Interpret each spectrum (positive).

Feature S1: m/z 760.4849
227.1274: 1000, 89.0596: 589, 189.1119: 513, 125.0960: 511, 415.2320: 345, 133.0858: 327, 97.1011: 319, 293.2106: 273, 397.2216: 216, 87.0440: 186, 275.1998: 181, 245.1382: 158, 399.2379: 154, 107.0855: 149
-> Ion C39H70NO13+, likely [M+NH4]+ of C39H66O13; structure open. RT = 6.4 min.
Annotated peaks: 87.0440 C4H7O2+; 89.0596 C4H9O2+; 97.1011 C7H13+; 107.0855 C8H11+; 125.0960 C8H13O+; 133.0858 C6H13O3+; 189.1119 C9H17O4+; 227.1274 C12H19O4+; 245.1382 C12H21O5+; 275.1998 C18H27O2+; 293.2106 C18H29O3+; 397.2216 C21H33O7+; 399.2379 C21H35O7+; 415.2320 C21H35O8+

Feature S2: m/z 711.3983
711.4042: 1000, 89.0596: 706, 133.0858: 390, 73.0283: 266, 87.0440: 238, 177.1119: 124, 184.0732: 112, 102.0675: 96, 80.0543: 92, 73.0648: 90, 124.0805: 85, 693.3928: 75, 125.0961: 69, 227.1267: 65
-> Low-mass fragments fit 133.0858 C6H13O3+, 125.0961 C8H13O+, 89.0596 C4H9O2+, 87.0440 C4H7O2+, 73.0648 C4H9O+, 73.0283 C3H5O2+. Commonly read as 133.0858 (polyethylene glycol unit), 89.0596 (polyethylene glycol unit), though other structures fit. RT = 6.6 min

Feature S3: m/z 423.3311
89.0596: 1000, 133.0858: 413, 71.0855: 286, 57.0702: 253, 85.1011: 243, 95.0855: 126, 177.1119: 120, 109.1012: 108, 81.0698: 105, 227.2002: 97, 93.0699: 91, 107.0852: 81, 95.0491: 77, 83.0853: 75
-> [M+H]+ of C22H46O7; a weak lead is CCCCCCCCCCOCCOCCOCCOCCOCCOCCO or something close to it. Class: Organooxygen compounds. RT = 6.6 min.
Annotated peaks: 57.0702 C4H9+; 71.0855 C5H11+; 81.0698 C6H9+; 83.0853 C6H11+; 85.1011 C6H13+; 89.0596 C4H9O2+; 93.0699 C7H9+; 95.0491 C6H7O+; 95.0855 C7H11+; 107.0852 C8H11+; 109.1012 C8H13+; 133.0858 C6H13O3+; 177.1119 C8H17O4+; 227.2002 C14H27O2+ loss of C8H20O5
Chance of each structure for C22H46O7 [M+H]+: CCCCCCCCCCOCCOCCOCCOCCOCCOCCO: 0.55; none of these: 0.45

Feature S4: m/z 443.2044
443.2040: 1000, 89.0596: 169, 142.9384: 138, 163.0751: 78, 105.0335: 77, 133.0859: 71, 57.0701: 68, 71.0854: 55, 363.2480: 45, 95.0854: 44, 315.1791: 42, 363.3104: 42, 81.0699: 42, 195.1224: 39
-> Neutral losses: SO3 to 363.2480. Low-mass fragments fit 133.0859 C6H13O3+, 95.0854 C7H11+, 89.0596 C4H9O2+, 81.0699 C6H9+, 71.0854 C5H11+, 57.0701 C4H9+. Commonly read as 133.0859 (polyethylene glycol unit), 89.0596 (polyethylene glycol unit), though other structures fit. RT = 6.7 min

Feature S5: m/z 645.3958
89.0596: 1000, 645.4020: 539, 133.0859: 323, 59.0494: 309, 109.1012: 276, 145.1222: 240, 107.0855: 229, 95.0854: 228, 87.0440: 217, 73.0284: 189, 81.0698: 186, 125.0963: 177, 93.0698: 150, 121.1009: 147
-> Low-mass fragments fit 145.1222 C8H17O2+, 133.0859 C6H13O3+, 125.0963 C8H13O+, 121.1009 C9H13+, 109.1012 C8H13+, 107.0855 C8H11+, 95.0854 C7H11+, 93.0698 C7H9+, 89.0596 C4H9O2+, 87.0440 C4H7O2+, 81.0698 C6H9+, 73.0284 C3H5O2+, 59.0494 C3H7O+. Commonly read as 133.0859 (polyethylene glycol unit), 89.0596 (polyethylene glycol unit), though other structures fit. Formula candidates: C35H58NaO9+ (score 0.21, explains 100%). RT = 6.6 min

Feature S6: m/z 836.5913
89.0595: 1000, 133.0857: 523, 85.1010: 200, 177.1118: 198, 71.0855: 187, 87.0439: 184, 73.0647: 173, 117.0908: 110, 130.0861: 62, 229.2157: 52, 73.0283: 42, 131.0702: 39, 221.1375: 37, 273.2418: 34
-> [M+NH4]+ of C40H82O16; a weak lead is CCCCCCCCCCOCCOCCOCCOCCOCCOCCOCCOCCOCCOCCOCCOCCOCCOCCOCCO or something close to it. Class: Organooxygen compounds. RT = 6.5 min.
Annotated peaks: 71.0855 C5H11+; 73.0283 C3H5O2+; 73.0647 C4H9O+; 85.1010 C6H13+; 87.0439 C4H7O2+; 89.0595 C4H9O2+; 117.0908 C6H13O2+; 133.0857 C6H13O3+; 177.1118 C8H17O4+; 229.2157 C14H29O2+
Chance of each structure for C40H82O16 [M+NH4]+: CCCCCCCCCCOCCOCCOCCOCCOCCOCCOCCOCCOCCOCCOCCOCCOCCOCCOCCO: 0.43; none of these: 0.57

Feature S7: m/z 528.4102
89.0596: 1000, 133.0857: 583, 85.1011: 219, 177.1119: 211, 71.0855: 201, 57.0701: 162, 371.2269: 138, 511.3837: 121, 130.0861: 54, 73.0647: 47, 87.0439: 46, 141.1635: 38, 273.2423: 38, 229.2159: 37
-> [M+NH4]+ of C26H54O9; probably CCCCCCCCCCOCCOCCOCCOCCOCCOCCOCCOCCO or a near isomer. Class: Organooxygen compounds. RT = 6.5 min.
Annotated peaks: 57.0701 C4H9+; 71.0855 C5H11+; 73.0647 C4H9O+; 85.1011 C6H13+; 87.0439 C4H7O2+; 89.0596 C4H9O2+; 133.0857 C6H13O3+; 177.1119 C8H17O4+; 371.2269 C16H35O9+ loss of C10H23N; 511.3837 C26H55O9+ loss of NH3
Chance of each structure for C26H54O9 [M+NH4]+: CCCCCCCCCCOCCOCCOCCOCCOCCOCCOCCOCCO: 0.71; none of these: 0.29

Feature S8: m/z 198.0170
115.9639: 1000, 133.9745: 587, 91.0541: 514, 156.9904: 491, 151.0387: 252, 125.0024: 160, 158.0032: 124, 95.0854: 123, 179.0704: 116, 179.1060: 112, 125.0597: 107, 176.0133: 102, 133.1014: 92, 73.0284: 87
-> Low-mass fragments fit 73.0284 C3H5O2+. RT = 6.6 min

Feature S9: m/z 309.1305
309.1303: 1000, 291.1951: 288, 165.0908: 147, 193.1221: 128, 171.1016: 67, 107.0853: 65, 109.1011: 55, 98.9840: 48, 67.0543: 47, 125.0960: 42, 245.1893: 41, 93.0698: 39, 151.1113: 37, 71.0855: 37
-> Ion C14H22NaO6+, likely [M+Na]+ of C14H22O6; structure open. This ion alone may not settle the call. RT = 6.4 min.
Annotated peaks: 67.0543 C5H7+; 71.0855 C5H11+; 93.0698 C7H9+; 107.0853 C8H11+; 109.1011 C8H13+; 125.0960 C8H13O+ loss of C6H9NaO5; 151.1113 C10H15O+ loss of C4H7NaO5; 165.0908 C10H13O2+ loss of C4H9NaO4; 171.1016 C9H15O3+ loss of C5H7NaO3; 193.1221 C12H17O2+ loss of C2H5NaO4; 309.1303 C14H22NaO6+ precursor

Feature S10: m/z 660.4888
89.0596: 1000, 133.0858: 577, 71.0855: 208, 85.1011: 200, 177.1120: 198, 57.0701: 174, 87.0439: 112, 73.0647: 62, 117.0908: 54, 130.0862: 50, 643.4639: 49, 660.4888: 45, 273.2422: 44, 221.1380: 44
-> [M+NH4]+ of C32H66O12; a weak lead is CCCCCCCCCCOCCOCCOCCOCCOCCOCCOCCOCCOCCOCCOCCO or something close to it. Class: Organooxygen compounds. RT = 6.5 min.
Annotated peaks: 57.0701 C4H9+; 71.0855 C5H11+; 73.0647 C4H9O+; 85.1011 C6H13+; 87.0439 C4H7O2+; 89.0596 C4H9O2+; 117.0908 C6H13O2+; 133.0858 C6H13O3+; 177.1120 C8H17O4+; 221.1380 C10H21O5+; 273.2422 C16H33O3+; 643.4639 C32H67O12+ loss of NH3; 660.4888 C32H70NO12+ precursor
Chance of each structure for C32H66O12 [M+NH4]+: CCCCCCCCCCOCCOCCOCCOCCOCCOCCOCCOCCOCCOCCOCCO: 0.60; none of these: 0.40

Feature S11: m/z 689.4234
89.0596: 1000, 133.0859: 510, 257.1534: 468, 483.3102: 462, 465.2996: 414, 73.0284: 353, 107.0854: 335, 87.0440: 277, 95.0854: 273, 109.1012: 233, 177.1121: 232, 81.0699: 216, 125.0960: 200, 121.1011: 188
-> Tentative composition C39H61O10+. RT = 6.6 min.
Annotated peaks: 73.0284 C3H5O2+; 81.0699 C6H9+; 87.0440 C4H7O2+; 95.0854 C7H11+; 107.0854 C8H11+; 109.1012 C8H13+; 121.1011 C9H13+; 125.0960 C8H13O+; 257.1534 C17H21O2+; 465.2996 C30H41O4+; 483.3102 C30H43O5+

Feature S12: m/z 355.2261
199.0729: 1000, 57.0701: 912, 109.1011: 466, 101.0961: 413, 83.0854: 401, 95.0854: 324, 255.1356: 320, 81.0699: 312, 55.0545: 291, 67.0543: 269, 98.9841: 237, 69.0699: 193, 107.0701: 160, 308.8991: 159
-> Low-mass fragments fit 109.1011 C8H13+, 107.0701 C4H11O3+, 101.0961 C6H13O+, 95.0854 C7H11+, 83.0854 C6H11+, 81.0699 C6H9+, 69.0699 C5H9+, 67.0543 C5H7+, 57.0701 C4H9+, 55.0545 C4H7+. RT = 6.6 min

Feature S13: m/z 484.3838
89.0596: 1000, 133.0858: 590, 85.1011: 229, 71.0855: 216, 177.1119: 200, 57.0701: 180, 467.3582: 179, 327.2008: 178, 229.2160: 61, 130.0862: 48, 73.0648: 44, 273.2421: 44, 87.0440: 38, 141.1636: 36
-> [M+NH4]+ of C24H50O8; a weak lead is CCCCCCCCCCOCCOCCOCCOCCOCCOCCOCCO or something close to it. Class: Organooxygen compounds. RT = 6.5 min.
Annotated peaks: 57.0701 C4H9+; 71.0855 C5H11+; 73.0648 C4H9O+; 85.1011 C6H13+; 89.0596 C4H9O2+; 133.0858 C6H13O3+; 177.1119 C8H17O4+; 229.2160 C14H29O2+; 327.2008 C14H31O8+ loss of C10H23N; 467.3582 C24H51O8+ loss of NH3
Chance of each structure for C24H50O8 [M+NH4]+: CCCCCCCCCCOCCOCCOCCOCCOCCOCCOCCO: 0.68; none of these: 0.32

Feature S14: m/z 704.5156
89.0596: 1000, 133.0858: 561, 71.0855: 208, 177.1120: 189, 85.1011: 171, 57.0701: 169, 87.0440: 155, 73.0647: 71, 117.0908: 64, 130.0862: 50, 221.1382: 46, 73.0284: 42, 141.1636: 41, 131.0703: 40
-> [M+NH4]+ of C34H70O13; a weak lead is CCCCCCCCCCOCCOCCOCCOCCOCCOCCOCCOCCOCCOCCOCCOCCO or something close to it. Class: Organooxygen compounds. RT = 6.5 min.
Annotated peaks: 57.0701 C4H9+; 71.0855 C5H11+; 73.0284 C3H5O2+; 73.0647 C4H9O+; 85.1011 C6H13+; 87.0440 C4H7O2+; 89.0596 C4H9O2+; 117.0908 C6H13O2+; 131.0703 C6H11O3+; 133.0858 C6H13O3+; 141.1636 C10H21+; 177.1120 C8H17O4+; 221.1382 C10H21O5+
Chance of each structure for C34H70O13 [M+NH4]+: CCCCCCCCCCOCCOCCOCCOCCOCCOCCOCCOCCOCCOCCOCCOCCO: 0.57; none of these: 0.43

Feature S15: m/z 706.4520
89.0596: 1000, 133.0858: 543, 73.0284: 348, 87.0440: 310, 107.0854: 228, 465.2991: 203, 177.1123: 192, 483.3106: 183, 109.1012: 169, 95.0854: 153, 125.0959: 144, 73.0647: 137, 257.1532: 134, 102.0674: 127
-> Formula candidates: C39H64NO10+ (score 0.62, explains 87%). If C39H64NO10+: peaks explained: 483.3106 C30H43O5+, 257.1532 C17H21O2+, 125.0959 C8H13O+, 109.1012 C8H13+, 107.0854 C8H11+, 95.0854 C7H11+, 87.0440 C4H7O2+, 73.0647 C4H9O+, 73.0284 C3H5O2+. RT = 6.6 min

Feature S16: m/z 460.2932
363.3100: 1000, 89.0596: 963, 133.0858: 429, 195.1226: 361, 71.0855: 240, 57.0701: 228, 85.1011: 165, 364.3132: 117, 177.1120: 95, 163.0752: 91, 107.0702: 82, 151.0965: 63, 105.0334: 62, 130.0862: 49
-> [M+NH4]+ of C20H42O8S; a weak lead is CCCCCCCCCCCCOCCOCCOCCOCCOS(=O)(=O)O or something close to it. Class: Organic sulfuric acids and derivatives. RT = 6.7 min.
Annotated peaks: 57.0701 C4H9+; 71.0855 C5H11+; 85.1011 C6H13+; 89.0596 C4H9O2+; 105.0334 C7H5O+; 107.0702 C4H11O3+; 133.0858 C6H13O3+; 151.0965 C6H15O4+; 163.0752 C10H11O2+; 177.1120 C8H17O4+; 195.1226 C8H19O5+; 363.3100 C20H43O5+ loss of H3NO3S
Chance of each structure for C20H42O8S [M+NH4]+: CCCCCCCCCCCCOCCOCCOCCOCCOS(=O)(=O)O: 0.56; none of these: 0.44

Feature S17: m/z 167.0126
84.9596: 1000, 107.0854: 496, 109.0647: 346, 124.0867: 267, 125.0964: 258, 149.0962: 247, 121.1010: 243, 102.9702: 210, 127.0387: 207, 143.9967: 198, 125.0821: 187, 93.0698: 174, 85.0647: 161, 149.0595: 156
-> Likely calcium adduct ion: CaC5H7N2O2+. RT = 6.6 min

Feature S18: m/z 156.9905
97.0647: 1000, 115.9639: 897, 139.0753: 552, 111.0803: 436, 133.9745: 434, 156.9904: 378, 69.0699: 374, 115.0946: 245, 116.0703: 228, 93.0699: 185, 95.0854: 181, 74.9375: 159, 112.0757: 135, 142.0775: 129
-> Unknown. RT = 6.6 min

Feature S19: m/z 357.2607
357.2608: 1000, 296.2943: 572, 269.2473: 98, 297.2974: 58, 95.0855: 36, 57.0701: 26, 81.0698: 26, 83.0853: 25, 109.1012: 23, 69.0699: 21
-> Tentative composition C18H38NaO5+. RT = 6.5 min

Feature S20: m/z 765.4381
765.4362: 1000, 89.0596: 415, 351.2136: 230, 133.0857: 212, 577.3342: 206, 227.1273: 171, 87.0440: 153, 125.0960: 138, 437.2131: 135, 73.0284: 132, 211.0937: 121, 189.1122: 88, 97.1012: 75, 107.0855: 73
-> Ion C39H66NaO13+, likely [M+Na]+ of C39H66O13; structure open. This scan alone may not settle the call. RT = 6.4 min.
Annotated peaks: 73.0284 C3H5O2+; 87.0440 C4H7O2+; 89.0596 C4H9O2+; 97.1012 C7H13+; 107.0855 C8H11+; 125.0960 C8H13O+; 133.0857 C6H13O3+; 189.1122 C9H17O4+; 211.0937 C9H16NaO4+; 227.1273 C12H19O4+; 351.2136 C18H32NaO5+; 437.2131 C21H34NaO8+; 577.3342 C30H50NaO9+ loss of C9H16O4; 765.4362 C39H66NaO13+ precursor

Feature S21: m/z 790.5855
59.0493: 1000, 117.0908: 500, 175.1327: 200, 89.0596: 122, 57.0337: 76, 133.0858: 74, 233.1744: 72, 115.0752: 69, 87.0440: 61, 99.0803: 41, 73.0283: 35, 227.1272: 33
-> [M+NH4]+ of C39H80O14, probably CC(O)COC(C)COC(C)COC(C)COC(C)COC(C)COC(C)COC(C)COC(C)COC(C)COC(C)COC(C)COC(C)CO. Class: Organooxygen compounds. RT = 6.4 min.
Annotated peaks: 57.0337 C3H5O+; 59.0493 C3H7O+; 87.0440 C4H7O2+; 89.0596 C4H9O2+ (piece *COC(C)CO); 99.0803 C6H11O+; 115.0752 C6H11O2+; 117.0908 C6H13O2+; 133.0858 C6H13O3+; 175.1327 C9H19O3+; 233.1744 C12H25O4+
Chance of each structure for C39H80O14 [M+NH4]+: CC(O)COC(C)COC(C)COC(C)COC(C)COC(C)COC(C)COC(C)COC(C)COC(C)COC(C)COC(C)COC(C)CO: 0.75; none of these: 0.25

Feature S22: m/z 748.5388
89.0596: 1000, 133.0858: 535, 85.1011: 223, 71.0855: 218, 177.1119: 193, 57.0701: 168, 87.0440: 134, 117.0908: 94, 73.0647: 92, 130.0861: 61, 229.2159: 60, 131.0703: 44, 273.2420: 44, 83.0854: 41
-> [M+NH4]+ of C36H74O14; a weak lead is CCCCCCCCCCOCCOCCOCCOCCOCCOCCOCCOCCOCCOCCOCCOCCOCCO or something close to it. Class: Organooxygen compounds. RT = 6.5 min.
Annotated peaks: 57.0701 C4H9+; 71.0855 C5H11+; 73.0647 C4H9O+; 83.0854 C6H11+; 85.1011 C6H13+; 87.0440 C4H7O2+; 89.0596 C4H9O2+; 117.0908 C6H13O2+; 131.0703 C6H11O3+; 133.0858 C6H13O3+; 177.1119 C8H17O4+; 229.2159 C14H29O2+; 273.2420 C16H33O3+
Chance of each structure for C36H74O14 [M+NH4]+: CCCCCCCCCCOCCOCCOCCOCCOCCOCCOCCOCCOCCOCCOCCOCCOCCO: 0.60; none of these: 0.40

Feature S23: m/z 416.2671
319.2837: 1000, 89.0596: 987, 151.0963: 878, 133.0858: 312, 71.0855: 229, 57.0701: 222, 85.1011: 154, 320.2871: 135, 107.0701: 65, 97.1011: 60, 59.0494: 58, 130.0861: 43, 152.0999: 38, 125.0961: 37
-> [M+NH4]+ of C18H38O7S; a weak lead is 2-[2-(2-dodecoxyethoxy)ethoxy]ethyl hydrogen sulfate, CCCCCCCCCCCCOCCOCCOCCOS(=O)(=O)O or something close to it. Class: Organic sulfuric acids and derivatives. RT = 6.7 min.
Annotated peaks: 57.0701 C4H9+; 59.0494 C3H7O+; 71.0855 C5H11+; 85.1011 C6H13+; 89.0596 C4H9O2+; 97.1011 C7H13+; 107.0701 C4H11O3+; 133.0858 C6H13O3+; 151.0963 C6H15O4+; 319.2837 C18H39O4+ loss of H3NO3S
Chance of each structure for C18H38O7S [M+NH4]+: 2-[2-(2-dodecoxyethoxy)ethoxy]ethyl hydrogen sulfate, CCCCCCCCCCCCOCCOCCOCCOS(=O)(=O)O: 0.58; none of these: 0.42

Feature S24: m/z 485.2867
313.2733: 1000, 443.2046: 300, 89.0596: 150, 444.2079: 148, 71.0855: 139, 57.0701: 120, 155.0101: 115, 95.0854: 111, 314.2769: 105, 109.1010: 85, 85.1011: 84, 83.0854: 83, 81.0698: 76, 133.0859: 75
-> Tentatively the lipid LPG 16:0 (C22H45O9P, [M+H]+). RT = 6.6 min.
Annotated peaks: 57.0701 C4H9+; 71.0855 C5H11+; 81.0698 C6H9+; 83.0854 C6H11+; 85.1011 C6H13+; 89.0596 C4H9O2+; 95.0854 C7H11+; 109.1010 C8H13+; 133.0859 C6H13O3+; 155.0101 C3H8O5P+; 313.2733 C19H37O3+ loss of C3H9O6P

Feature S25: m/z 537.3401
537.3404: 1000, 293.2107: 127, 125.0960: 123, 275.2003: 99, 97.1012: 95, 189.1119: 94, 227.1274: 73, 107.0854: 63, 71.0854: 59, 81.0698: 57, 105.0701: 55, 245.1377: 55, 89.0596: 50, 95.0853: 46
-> [M+Na]+ of C28H50O8; best candidate, uncertain: CC(C)(C)CC(C)(C)c1ccc(OCCOCCOCCOCCOCCOCCOCCO)cc1. Class: Benzene and substituted derivatives. This ion alone may not settle the call. RT = 6.7 min.
Annotated peaks: 71.0854 C5H11+; 81.0698 C6H9+; 95.0853 C7H11+; 97.1012 C7H13+; 105.0701 C8H9+; 107.0854 C8H11+; 125.0960 C8H13O+; 189.1119 C9H17O4+; 227.1274 C12H19O4+; 245.1377 C12H21O5+; 275.2003 C18H27O2+; 293.2107 C18H29O3+; 537.3404 C28H50NaO8+ precursor

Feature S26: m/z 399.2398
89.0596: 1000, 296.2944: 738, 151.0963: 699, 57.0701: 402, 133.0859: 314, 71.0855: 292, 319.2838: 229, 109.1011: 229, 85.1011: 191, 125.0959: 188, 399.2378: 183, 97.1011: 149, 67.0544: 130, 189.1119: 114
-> Tentative composition C18H39O7S+. RT = 6.6 min.
Annotated peaks: 57.0701 C4H9+; 67.0544 C5H7+; 71.0855 C5H11+; 85.1011 C6H13+; 89.0596 C4H9O2+; 97.1011 C7H13+; 109.1011 C8H13+; 125.0959 C8H13O+; 133.0859 C6H13O3+; 151.0963 C6H15O4+; 189.1119 C9H17O4+; 319.2838 C18H39O4+ loss of SO3; 399.2378 C18H39O7S+ precursor
Chance of each structure for C18H38O7S [M+H]+: 2-[2-(2-dodecoxyethoxy)ethoxy]ethyl hydrogen sulfate, CCCCCCCCCCCCOCCOCCOCCOS(=O)(=O)O: 0.43; none of these: 0.57

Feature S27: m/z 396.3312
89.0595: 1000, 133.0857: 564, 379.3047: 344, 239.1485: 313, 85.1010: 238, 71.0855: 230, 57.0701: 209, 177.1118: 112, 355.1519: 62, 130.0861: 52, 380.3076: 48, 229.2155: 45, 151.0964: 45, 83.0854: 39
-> [M+NH4]+ of C20H42O6; a weak lead is 2-[2-[2-[2-(2-decoxyethoxy)ethoxy]ethoxy]ethoxy]ethanol, CCCCCCCCCCOCCOCCOCCOCCOCCO or something close to it. Class: Organooxygen compounds. RT = 6.5 min.
Annotated peaks: 57.0701 C4H9+; 71.0855 C5H11+; 85.1010 C6H13+; 89.0595 C4H9O2+; 133.0857 C6H13O3+; 151.0964 C6H15O4+; 177.1118 C8H17O4+; 239.1485 C10H23O6+ loss of C10H23N; 379.3047 C20H43O6+ loss of NH3
Chance of each structure for C20H42O6 [M+NH4]+: 2-[2-[2-[2-(2-decoxyethoxy)ethoxy]ethoxy]ethoxy]ethanol, CCCCCCCCCCOCCOCCOCCOCCOCCO: 0.52; CCCCC(C)CCCCOCCOCCOCCOCCOCCO: 0.06; CCCCCCC(C)CCOCCOCCOCCOCCOCCO: 0.05; CC(C)CCCCCCCOCCOCCOCCOCCOCCO: 0.04; CCCCCC(C)CCCOCCOCCOCCOCCOCCO: 0.04; none of these: 0.29

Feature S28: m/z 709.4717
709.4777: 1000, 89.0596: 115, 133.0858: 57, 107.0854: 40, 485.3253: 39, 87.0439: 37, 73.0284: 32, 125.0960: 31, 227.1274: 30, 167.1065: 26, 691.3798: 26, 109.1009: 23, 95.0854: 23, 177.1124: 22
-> Low-mass fragments fit 167.1065 C10H15O2+, 133.0858 C6H13O3+, 125.0960 C8H13O+, 109.1009 C8H13+, 107.0854 C8H11+, 95.0854 C7H11+, 89.0596 C4H9O2+, 87.0439 C4H7O2+, 73.0284 C3H5O2+. Commonly read as 133.0858 (polyethylene glycol unit), 89.0596 (polyethylene glycol unit), though other structures fit. RT = 6.5 min

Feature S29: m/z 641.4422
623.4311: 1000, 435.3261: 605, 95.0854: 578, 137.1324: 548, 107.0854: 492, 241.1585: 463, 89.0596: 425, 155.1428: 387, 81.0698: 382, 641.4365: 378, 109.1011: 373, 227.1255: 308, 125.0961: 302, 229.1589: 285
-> Neutral losses: H2O to 623.4311. Low-mass fragments fit 155.1428 C10H19O+, 137.1324 C10H17+, 125.0961 C8H13O+, 109.1011 C8H13+, 107.0854 C8H11+, 95.0854 C7H11+, 89.0596 C4H9O2+, 81.0698 C6H9+. Commonly read as 89.0596 (polyethylene glycol unit), though other structures fit. RT = 6.6 min

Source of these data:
Source given for the study: built environment
MS platform: Q Exactive
Run details: material: wood surface swab; extract: 50% ethanol; setting: office building; surface location: couch_Rarmrest; method: C18 positive ESI Q Exactive Plus
Dataset: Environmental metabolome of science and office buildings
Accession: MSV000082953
